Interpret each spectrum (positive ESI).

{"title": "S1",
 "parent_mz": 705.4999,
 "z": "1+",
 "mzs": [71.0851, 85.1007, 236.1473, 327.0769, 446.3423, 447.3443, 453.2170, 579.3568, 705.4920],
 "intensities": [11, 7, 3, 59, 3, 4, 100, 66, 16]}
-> Best ion formula, uncertain: C45H70O4P+. (p = 0.67). Eluted at 12.9 min.
Candidates for C45H69O4P [M+H]+, with the chance of each: tris(2-nonylphenyl) phosphate, CCCCCCCCCc1ccccc1OP(=O)(Oc1ccccc1CCCCCCCCC)Oc1ccccc1CCCCCCCCC 9% | tris[2-(7-methyloctyl)phenyl] phosphate, CC(C)CCCCCCc1ccccc1OP(=O)(Oc1ccccc1CCCCCCC(C)C)Oc1ccccc1CCCCCCC(C)C 7% | tris(4-nonylphenyl) phosphate, CCCCCCCCCc1ccc(OP(=O)(Oc2ccc(CCCCCCCCC)cc2)Oc2ccc(CCCCCCCCC)cc2)cc1 7% | CCCCCCC(C)(C)c1ccc(OP(=O)(Oc2ccc(C(C)(C)CCCCCC)cc2)Oc2ccc(C(C)(C)CCCCCC)cc2)cc1 (in silico) 4% | not listed 73%
Peak formulas, by exact mass: 71.0851: C5H11+ | 85.1007: C6H13+ | 327.0769: C18H16O4P+ | 453.2170: C27H34O4P+ | 579.3568: C36H52O4P+ (C9H18 lost) | 705.4920: C45H70O4P+ precursor

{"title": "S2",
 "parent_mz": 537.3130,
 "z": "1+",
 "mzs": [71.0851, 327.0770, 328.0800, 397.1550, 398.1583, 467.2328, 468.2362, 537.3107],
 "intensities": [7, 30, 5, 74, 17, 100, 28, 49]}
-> [M+H]+ of C33H45O4P; a weak lead is tris[4-(2-methylbutan-2-yl)phenyl] phosphate, CCC(C)(C)c1ccc(OP(=O)(Oc2ccc(C(C)(C)CC)cc2)Oc2ccc(C(C)(C)CC)cc2)cc1 or something close to it. (p = 0.50). Eluted at 11.7 min.
Candidates for C33H45O4P [M+H]+, with the chance of each: tris[4-(2-methylbutan-2-yl)phenyl] phosphate, CCC(C)(C)c1ccc(OP(=O)(Oc2ccc(C(C)(C)CC)cc2)Oc2ccc(C(C)(C)CC)cc2)cc1 42% | tris[2-(2-methylbutan-2-yl)phenyl] phosphate, CCC(C)(C)c1ccccc1OP(=O)(Oc1ccccc1C(C)(C)CC)Oc1ccccc1C(C)(C)CC 10% | not listed 48%
Peak formulas, by exact mass: 71.0851: C5H11+ | 327.0770: C18H16O4P+ | 397.1550: C23H26O4P+ (C10H20 lost) | 467.2328: C28H36O4P+ (C5H10 lost) | 537.3107: C33H46O4P+ precursor

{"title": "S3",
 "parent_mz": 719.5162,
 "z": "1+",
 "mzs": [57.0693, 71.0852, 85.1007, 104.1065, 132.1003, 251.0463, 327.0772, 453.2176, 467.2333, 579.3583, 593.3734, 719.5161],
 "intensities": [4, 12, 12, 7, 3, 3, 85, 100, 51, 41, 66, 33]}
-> C46H72O4P+; most likely C46H71O4P as [M+H]+. No structure assigned. (p = 0.73). Eluted at 11.2 min.
Peak formulas, by exact mass: 57.0693: C4H9+ | 71.0852: C5H11+ | 85.1007: C6H13+ | 327.0772: C18H16O4P+ | 453.2176: C27H34O4P+ | 467.2333: C28H36O4P+ | 579.3583: C36H52O4P+ (C10H20 lost) | 593.3734: C37H54O4P+ (C9H18 lost) | 719.5161: C46H72O4P+ precursor

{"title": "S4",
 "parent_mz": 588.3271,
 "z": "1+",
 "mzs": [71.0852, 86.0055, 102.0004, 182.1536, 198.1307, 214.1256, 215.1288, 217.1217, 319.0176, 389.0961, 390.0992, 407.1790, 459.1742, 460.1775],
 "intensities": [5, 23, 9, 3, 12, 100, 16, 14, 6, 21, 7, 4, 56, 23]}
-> Best ion formula, uncertain: C31H46N3O8+. A better scan would help confirm this. Some main peaks are unassigned, so the spectrum may be mixed. Eluted at 11.2 min.

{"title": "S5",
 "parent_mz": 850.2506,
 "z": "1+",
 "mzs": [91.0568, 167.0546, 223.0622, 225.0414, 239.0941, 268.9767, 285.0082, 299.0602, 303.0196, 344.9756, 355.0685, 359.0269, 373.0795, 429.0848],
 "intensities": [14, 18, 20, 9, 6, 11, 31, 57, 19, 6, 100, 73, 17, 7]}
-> Likely siloxane background ion. (p = 0.95). Eluted at 12.3 min.

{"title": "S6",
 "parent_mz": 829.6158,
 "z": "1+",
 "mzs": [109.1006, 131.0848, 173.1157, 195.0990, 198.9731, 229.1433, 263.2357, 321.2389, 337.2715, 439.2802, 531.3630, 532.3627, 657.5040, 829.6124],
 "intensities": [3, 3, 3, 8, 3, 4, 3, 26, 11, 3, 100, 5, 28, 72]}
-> Best ion formula, uncertain: C48H86NaO9+. Eluted at 11.8 min.
Peak formulas, by exact mass: 195.0990: C9H16NaO3+ | 229.1433: C12H21O4+ | 321.2389: C18H34NaO3+ | 337.2715: C21H37O3+ | 531.3630: C30H52NaO6+ | 657.5040: C39H70NaO6+ (C9H16O3 lost) | 829.6124: C48H86NaO9+ precursor

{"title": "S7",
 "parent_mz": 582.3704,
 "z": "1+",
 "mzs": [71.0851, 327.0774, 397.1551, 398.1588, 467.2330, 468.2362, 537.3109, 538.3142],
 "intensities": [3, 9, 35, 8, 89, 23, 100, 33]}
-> Neutral losses: C2H7N to 537.3109. Ranked ion formulas (unconfirmed): C35H53NO4P+ (67% of fragment height). Eluted at 11.7 min.

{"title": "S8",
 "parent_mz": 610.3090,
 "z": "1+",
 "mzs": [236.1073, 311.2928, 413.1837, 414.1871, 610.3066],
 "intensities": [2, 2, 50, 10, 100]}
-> Best ion formula, uncertain: C31H45N3NaO8+. Another ion of the same compound would help confirm this. Eluted at 11.2 min.

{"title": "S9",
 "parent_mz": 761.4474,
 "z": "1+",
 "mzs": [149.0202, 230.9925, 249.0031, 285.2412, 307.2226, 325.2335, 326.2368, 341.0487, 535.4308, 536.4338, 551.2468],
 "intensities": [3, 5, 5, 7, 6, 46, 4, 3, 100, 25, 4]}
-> A weak lead: SQDG 28:0, C37H70O12S, [M+Na]+. (p = 0.69). Eluted at 12.3 min.
Peak formulas, by exact mass: 230.9925: C6H8NaO6S+ | 249.0031: C6H10NaO7S+ | 285.2412: C17H33O3+ | 307.2226: C17H32NaO3+ | 325.2335: C17H34NaO4+ | 535.4308: C31H60NaO5+

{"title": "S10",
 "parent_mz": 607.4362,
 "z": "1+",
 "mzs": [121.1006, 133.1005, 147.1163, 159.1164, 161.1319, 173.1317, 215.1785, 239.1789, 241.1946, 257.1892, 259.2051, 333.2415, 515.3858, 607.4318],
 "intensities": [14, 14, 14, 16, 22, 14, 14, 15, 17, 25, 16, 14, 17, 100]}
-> Best ion formula, uncertain: C39H59O5+. Eluted at 11.0 min.
Peak formulas, by exact mass: 121.1006: C9H13+ | 133.1005: C10H13+ | 147.1163: C11H15+ | 159.1164: C12H15+ | 161.1319: C12H17+ | 173.1317: C13H17+ | 215.1785: C16H23+ | 239.1789: C18H23+ | 241.1946: C18H25+ | 257.1892: C18H25O+ | 259.2051: C18H27O+ | 333.2415: C21H33O3+ | 515.3858: C36H51O2+ (C3H8O3 lost) | 607.4318: C39H59O5+ precursor

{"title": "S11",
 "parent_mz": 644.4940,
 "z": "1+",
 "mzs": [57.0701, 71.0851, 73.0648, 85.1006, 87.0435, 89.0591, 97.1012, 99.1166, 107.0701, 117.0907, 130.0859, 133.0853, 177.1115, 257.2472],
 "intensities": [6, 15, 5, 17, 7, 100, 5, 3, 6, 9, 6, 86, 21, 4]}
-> [M+NH4]+ of C32H66O11; a weak lead is CCCCCCCCCCCCOCCOCCOCCOCCOCCOCCOCCOCCOCCOCCO or something close to it. Likely class: Organooxygen compounds. (p = 0.52). Eluted at 11.1 min.
Candidates for C32H66O11 [M+NH4]+, with the chance of each: CCCCCCCCCCCCOCCOCCOCCOCCOCCOCCOCCOCCOCCOCCO 52% | not listed 48%
Peak formulas, by exact mass: 57.0701: C4H9+ | 71.0851: C5H11+ | 73.0648: C4H9O+ | 85.1006: C6H13+ | 87.0435: C4H7O2+ | 89.0591: C4H9O2+ | 97.1012: C7H13+ | 107.0701: C4H11O3+ | 117.0907: C6H13O2+ | 133.0853: C6H13O3+ | 177.1115: C8H17O4+

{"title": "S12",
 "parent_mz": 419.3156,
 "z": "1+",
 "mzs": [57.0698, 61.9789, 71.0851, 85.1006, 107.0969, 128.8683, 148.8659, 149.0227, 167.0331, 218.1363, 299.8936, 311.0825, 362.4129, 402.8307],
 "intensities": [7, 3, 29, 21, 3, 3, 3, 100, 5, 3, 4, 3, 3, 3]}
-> C26H43O4+; most likely C26H42O4 as [M+H]+. No structure assigned. A better scan would help confirm this. (p = 0.93). Eluted at 11.6 min.
Candidates for C26H42O4 [M+H]+, with the chance of each: Maxacalcitol, C=C1C(=CC=C2CCCC3(C)C2CCC3C(C)OCCC(C)(C)O)CC(O)CC1O 30% | Diisononyl phthalate, CC(C)CCCCCCOC(=O)c1ccccc1C(=O)OCCCCCCC(C)C 16% | Bis(3,5,5-trimethylhexyl) phthalate, CC(CCOC(=O)c1ccccc1C(=O)OCCC(C)CC(C)(C)C)CC(C)(C)C 5% | Dinonyl phthalate, CCCCCCCCCOC(=O)c1ccccc1C(=O)OCCCCCCCCC 5% | 2-O-pentadecyl 1-O-propyl benzene-1,2-dicarboxylate, CCCCCCCCCCCCCCCOC(=O)c1ccccc1C(=O)OCCC 5% | not listed 39%
Peak formulas, by exact mass: 57.0698: C4H9+ | 71.0851: C5H11+ | 85.1006: C6H13+ | 149.0227: C8H5O3+ | 167.0331: C8H7O4+

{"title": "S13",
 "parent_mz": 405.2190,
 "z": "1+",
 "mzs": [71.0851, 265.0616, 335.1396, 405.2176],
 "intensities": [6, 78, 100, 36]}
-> C23H34O4P+; most likely C23H33O4P as [M+H]+. No structure assigned. Likely class: Organic phosphoric acids and derivatives. (p = 0.86). Eluted at 11.3 min.
Candidates for C23H33O4P [M+H]+, with the chance of each: CCC(C)(C)c1ccc(OP(=O)(OC)Oc2ccc(C(C)(C)CC)cc2)cc1 (in silico) 17% | not listed 83%
Peak formulas, by exact mass: 71.0851: C5H11+ | 265.0616: C13H14O4P+ (C10H20 lost) | 335.1396: C18H24O4P+ (C5H10 lost) | 405.2176: C23H34O4P+ precursor

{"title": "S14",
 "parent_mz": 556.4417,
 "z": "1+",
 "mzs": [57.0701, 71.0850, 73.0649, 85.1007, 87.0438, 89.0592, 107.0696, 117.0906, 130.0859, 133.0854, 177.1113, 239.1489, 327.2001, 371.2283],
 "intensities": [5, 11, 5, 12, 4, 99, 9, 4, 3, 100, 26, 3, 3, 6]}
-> [M+NH4]+ of C28H58O9; a weak lead is Octaethylene glycol monododecyl ether, CCCCCCCCCCCCOCCOCCOCCOCCOCCOCCOCCOCCO or something close to it. Likely class: Organooxygen compounds. (p = 0.56). Eluted at 11.1 min.
Candidates for C28H58O9 [M+NH4]+, with the chance of each: Octaethylene glycol monododecyl ether, CCCCCCCCCCCCOCCOCCOCCOCCOCCOCCOCCOCCO 56% | not listed 44%
Peak formulas, by exact mass: 57.0701: C4H9+ | 71.0850: C5H11+ | 73.0649: C4H9O+ | 85.1007: C6H13+ | 87.0438: C4H7O2+ | 89.0592: C4H9O2+ | 107.0696: C4H11O3+ | 117.0906: C6H13O2+ | 133.0854: C6H13O3+ | 177.1113: C8H17O4+

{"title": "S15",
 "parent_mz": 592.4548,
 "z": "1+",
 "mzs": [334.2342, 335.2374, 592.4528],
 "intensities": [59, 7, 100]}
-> C33H63NNaO6+; most likely C33H63NO6 as [M+Na]+. No structure assigned. Likely class: Carboxylic acids and derivatives. (p = 0.90). Eluted at 12.0 min.
Candidates for C33H63NO6 [M+Na]+, with the chance of each: CC(C)CCCCCCCCCCC(CC(=O)NCC(=O)O)OC(=O)CC(O)CCCCCCCCCC(C)C (in silico) 12% | COC(=O)CNC(=O)CC(CCCCCCCCCC(C)C)OC(=O)CC(O)CCCCCCCCCC(C)C (in silico) 5% | not listed 83%
Peak formulas, by exact mass: 334.2342: C18H33NNaO3+ | 592.4528: C33H63NNaO6+ precursor

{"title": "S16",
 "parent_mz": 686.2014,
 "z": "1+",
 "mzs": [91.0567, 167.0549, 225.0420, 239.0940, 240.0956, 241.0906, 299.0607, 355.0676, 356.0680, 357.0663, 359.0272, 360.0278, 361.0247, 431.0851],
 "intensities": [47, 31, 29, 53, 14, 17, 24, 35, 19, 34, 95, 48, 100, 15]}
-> Not annotated. Eluted at 12.1 min.

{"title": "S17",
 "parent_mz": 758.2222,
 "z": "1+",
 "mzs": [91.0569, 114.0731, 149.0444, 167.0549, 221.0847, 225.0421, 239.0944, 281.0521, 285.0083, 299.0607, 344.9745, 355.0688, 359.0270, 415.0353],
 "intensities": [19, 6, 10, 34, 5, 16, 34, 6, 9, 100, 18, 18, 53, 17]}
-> Likely siloxane background ion. (p = 0.95). Eluted at 12.0 min.

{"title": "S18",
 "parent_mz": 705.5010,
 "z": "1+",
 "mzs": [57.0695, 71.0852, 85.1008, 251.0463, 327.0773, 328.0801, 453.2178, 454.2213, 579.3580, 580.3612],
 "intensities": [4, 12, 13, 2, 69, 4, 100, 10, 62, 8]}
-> Best ion formula, uncertain: C45H70O4P+. Likely class: Organic phosphoric acids and derivatives. (p = 0.67). Eluted at 11.4 min.
Candidates for C45H69O4P [M+H]+, with the chance of each: tris(2-nonylphenyl) phosphate, CCCCCCCCCc1ccccc1OP(=O)(Oc1ccccc1CCCCCCCCC)Oc1ccccc1CCCCCCCCC 9% | tris[2-(7-methyloctyl)phenyl] phosphate, CC(C)CCCCCCc1ccccc1OP(=O)(Oc1ccccc1CCCCCCC(C)C)Oc1ccccc1CCCCCCC(C)C 7% | tris(4-nonylphenyl) phosphate, CCCCCCCCCc1ccc(OP(=O)(Oc2ccc(CCCCCCCCC)cc2)Oc2ccc(CCCCCCCCC)cc2)cc1 7% | CCCCCCC(C)(C)c1ccc(OP(=O)(Oc2ccc(C(C)(C)CCCCCC)cc2)Oc2ccc(C(C)(C)CCCCCC)cc2)cc1 (in silico) 4% | not listed 73%
Peak formulas, by exact mass: 71.0852: C5H11+ | 85.1008: C6H13+ | 327.0773: C18H16O4P+ | 453.2178: C27H34O4P+ | 579.3580: C36H52O4P+ (C9H18 lost)

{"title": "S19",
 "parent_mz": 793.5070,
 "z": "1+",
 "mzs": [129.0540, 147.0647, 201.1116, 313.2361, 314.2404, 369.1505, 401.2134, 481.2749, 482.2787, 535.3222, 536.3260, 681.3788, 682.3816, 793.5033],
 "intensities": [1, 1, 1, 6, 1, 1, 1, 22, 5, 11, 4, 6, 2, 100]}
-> Best ion formula, uncertain: C42H74NaO12+. (p = 0.58). Eluted at 11.4 min.
Candidates for C42H74O12 [M+Na]+, with the chance of each: CCCCC(CC)COC(=O)CCCCC(=O)OCC(C)COC(=O)CCCCC(=O)OCC(C)COC(=O)CCCCC(=O)OCC(CC)CCCC (in silico) 11% | not listed 89%
Peak formulas, by exact mass: 147.0647: C6H11O4+ | 313.2361: C18H33O4+ | 369.1505: C16H26NaO8+ | 401.2134: C18H34NaO8+ | 481.2749: C24H42NaO8+ | 535.3222: C28H48NaO8+ | 681.3788: C34H58NaO12+ (C8H16 lost) | 793.5033: C42H74NaO12+ precursor

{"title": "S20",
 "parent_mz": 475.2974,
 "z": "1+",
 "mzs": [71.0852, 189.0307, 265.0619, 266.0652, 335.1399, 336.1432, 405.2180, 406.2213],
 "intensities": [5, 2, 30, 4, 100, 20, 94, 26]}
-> Best ion formula, uncertain: C28H44O4P+. Likely class: Organic phosphoric acids and derivatives. (p = 0.85). Eluted at 11.2 min.
Peak formulas, by exact mass: 71.0852: C5H11+ | 265.0619: C13H14O4P+ | 335.1399: C18H24O4P+ (C10H20 lost) | 405.2180: C23H34O4P+ (C5H10 lost)

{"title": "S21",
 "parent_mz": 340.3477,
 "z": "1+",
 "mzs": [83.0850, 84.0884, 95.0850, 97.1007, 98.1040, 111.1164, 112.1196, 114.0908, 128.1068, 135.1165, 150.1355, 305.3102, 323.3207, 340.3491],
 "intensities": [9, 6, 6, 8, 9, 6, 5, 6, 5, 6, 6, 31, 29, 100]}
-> Neutral losses: NH3 to 323.3207, H2O + NH3 to 305.3102. By mass alone: 135.1165 C10H15+, 128.1068 C7H14NO+, 114.0908 C6H12NO+, 111.1164 C8H15+, 97.1007 C7H13+, 95.0850 C7H11+, 83.0850 C6H11+. Eluted at 11.5 min.

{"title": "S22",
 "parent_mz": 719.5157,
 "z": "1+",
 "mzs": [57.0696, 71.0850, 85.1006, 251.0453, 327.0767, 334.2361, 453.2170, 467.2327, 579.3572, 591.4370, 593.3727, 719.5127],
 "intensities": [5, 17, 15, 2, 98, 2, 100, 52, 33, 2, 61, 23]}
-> C46H72O4P+; most likely C46H71O4P as [M+H]+. No structure assigned. (p = 0.73). Eluted at 11.8 min.
Peak formulas, by exact mass: 57.0696: C4H9+ | 71.0850: C5H11+ | 85.1006: C6H13+ | 327.0767: C18H16O4P+ | 453.2170: C27H34O4P+ | 467.2327: C28H36O4P+ | 579.3572: C36H52O4P+ (C10H20 lost) | 593.3727: C37H54O4P+ (C9H18 lost) | 719.5127: C46H72O4P+ precursor

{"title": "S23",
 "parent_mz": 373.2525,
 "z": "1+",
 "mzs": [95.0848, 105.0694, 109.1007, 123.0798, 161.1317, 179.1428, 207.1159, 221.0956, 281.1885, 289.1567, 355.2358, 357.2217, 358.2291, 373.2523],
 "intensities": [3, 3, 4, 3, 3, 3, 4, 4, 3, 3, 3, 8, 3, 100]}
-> Best ion formula, uncertain: C27H33O+. (p = 0.58). Eluted at 11.1 min.
Peak formulas, by exact mass: 95.0848: C7H11+ | 105.0694: C8H9+ | 109.1007: C8H13+ | 123.0798: C8H11O+ | 161.1317: C12H17+ | 179.1428: C12H19O+ (C15H14 lost) | 207.1159: C16H15+ (C11H18O lost) | 221.0956: C16H13O+ (C11H20 lost) | 281.1885: C20H25O+ (C7H8 lost) | 289.1567: C21H21O+ (C6H12 lost) | 373.2523: C27H33O+ precursor

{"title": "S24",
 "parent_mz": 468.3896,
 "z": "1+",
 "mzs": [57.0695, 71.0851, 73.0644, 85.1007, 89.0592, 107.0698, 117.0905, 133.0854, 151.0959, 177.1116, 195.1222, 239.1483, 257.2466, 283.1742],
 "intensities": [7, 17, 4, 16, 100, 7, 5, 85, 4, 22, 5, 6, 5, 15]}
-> [M+NH4]+ of C24H50O7; a weak lead is Hexaethylene glycol monododecyl ether, CCCCCCCCCCCCOCCOCCOCCOCCOCCOCCO or something close to it. Likely class: Organooxygen compounds. (p = 0.56). Eluted at 11.0 min.
Candidates for C24H50O7 [M+NH4]+, with the chance of each: Hexaethylene glycol monododecyl ether, CCCCCCCCCCCCOCCOCCOCCOCCOCCOCCO 56% | not listed 44%
Peak formulas, by exact mass: 57.0695: C4H9+ | 71.0851: C5H11+ | 85.1007: C6H13+ | 107.0698: C4H11O3+ | 117.0905: C6H13O2+ | 195.1222: C8H19O5+ | 239.1483: C10H23O6+ | 257.2466: C16H33O2+ | 283.1742: C12H27O7+ (C12H27N lost)

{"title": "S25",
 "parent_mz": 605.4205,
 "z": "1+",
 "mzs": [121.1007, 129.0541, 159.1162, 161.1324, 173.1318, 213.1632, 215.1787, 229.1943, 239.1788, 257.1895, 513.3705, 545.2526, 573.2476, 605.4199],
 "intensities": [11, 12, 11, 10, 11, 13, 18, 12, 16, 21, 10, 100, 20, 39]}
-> By mass alone: 173.1318 C13H17+, 159.1162 C12H15+, 129.0541 C6H9O3+, 121.1007 C9H13+. Eluted at 10.9 min.

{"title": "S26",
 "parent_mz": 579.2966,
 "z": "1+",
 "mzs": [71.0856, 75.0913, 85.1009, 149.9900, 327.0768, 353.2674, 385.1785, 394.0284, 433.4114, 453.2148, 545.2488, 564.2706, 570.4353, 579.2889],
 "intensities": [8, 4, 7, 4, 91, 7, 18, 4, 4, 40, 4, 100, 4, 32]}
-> Best ion formula, uncertain: C35H39N4O4+. A better scan would help confirm this. (p = 0.72). Eluted at 11.6 min.
Candidates for C35H38N4O4 [M+H]+, with the chance of each: CCC1=C(C)C2=NC1=CC1=C(C)C3=C(O)CC(=C4NC(=C(C)C5=NC(=C2)C(C(C)=O)=C5C)C(C)C4CCC(=O)OC)C3=N1 9% | CCC(O)=C1C2=NC(=C1C)C=C1NC(=C3CC(=O)C4=C(C)C(=CC5=NC(=C2)C(C)=C5CC)N=C34)C(CCC(=O)OC)C1C 6% | not listed 85%
Peak formulas, by exact mass: 71.0856: C5H11+ | 75.0913: C3H11N2+ | 85.1009: C6H13+ | 385.1785: C26H25O3+ (C9H14N4O lost) | 453.2148: C29H29N2O3+ (C6H10N2O lost) | 564.2706: C34H36N4O4+• | 579.2889: C35H39N4O4+ precursor

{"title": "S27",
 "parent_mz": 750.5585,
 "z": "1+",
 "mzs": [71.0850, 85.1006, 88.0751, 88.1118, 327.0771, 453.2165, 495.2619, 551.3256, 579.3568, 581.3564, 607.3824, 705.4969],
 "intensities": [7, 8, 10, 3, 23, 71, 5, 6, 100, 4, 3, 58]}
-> Neutral losses: C2H7N to 705.4969. By mass alone: 88.0751 C4H10NO+, 85.1006 C6H13+, 71.0850 C5H11+. Eluted at 11.1 min.

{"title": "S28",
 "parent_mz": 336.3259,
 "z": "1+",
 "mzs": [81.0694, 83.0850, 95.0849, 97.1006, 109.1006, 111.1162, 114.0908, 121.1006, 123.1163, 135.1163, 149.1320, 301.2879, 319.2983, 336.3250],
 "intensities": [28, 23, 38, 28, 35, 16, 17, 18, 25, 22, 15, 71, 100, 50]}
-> A weak lead: FA 22:2 amide, C22H41NO, [M+H]+. (p = 0.62). Eluted at 11.4 min.
Peak formulas, by exact mass: 81.0694: C6H9+ | 83.0850: C6H11+ | 95.0849: C7H11+ | 97.1006: C7H13+ | 109.1006: C8H13+ | 111.1162: C8H15+ | 114.0908: C6H12NO+ | 121.1006: C9H13+ | 123.1163: C9H15+ | 135.1163: C10H15+ | 149.1320: C11H17+ (C11H25NO lost) | 301.2879: C22H37+ (H2O + NH3 lost) | 319.2983: C22H39O+ (NH3 lost) | 336.3250: C22H42NO+ precursor

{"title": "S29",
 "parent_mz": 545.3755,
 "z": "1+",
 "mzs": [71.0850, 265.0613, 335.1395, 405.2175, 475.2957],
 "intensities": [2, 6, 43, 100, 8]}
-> C33H54O4P+; most likely C33H53O4P as [M+H]+. No structure assigned. (p = 0.85). Eluted at 12.3 min.
Candidates for C33H53O4P [M+H]+, with the chance of each: CCC(C)(C)c1ccc(OP(=O)(OC)Oc2ccc(C(C)(C)CC)cc2C(C)(C)CC)c(C(C)(C)CC)c1 (in silico) 17% | not listed 83%
Peak formulas, by exact mass: 265.0613: C13H14O4P+ | 335.1395: C18H24O4P+ | 405.2175: C23H34O4P+ (C10H20 lost) | 475.2957: C28H44O4P+ (C5H10 lost)

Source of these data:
Source given for the study: environmental samples
Acquired on: LTQ Orbitrap Elite
Study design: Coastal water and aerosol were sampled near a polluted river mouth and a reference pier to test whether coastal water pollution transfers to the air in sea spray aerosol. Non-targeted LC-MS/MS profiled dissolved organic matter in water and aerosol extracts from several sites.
Material: seawater or river water
Extract: PPL solid-phase extraction
Latitude and longitude as deposited: 32.87 N, 117.26 W
Setting: pier ocean water
Method: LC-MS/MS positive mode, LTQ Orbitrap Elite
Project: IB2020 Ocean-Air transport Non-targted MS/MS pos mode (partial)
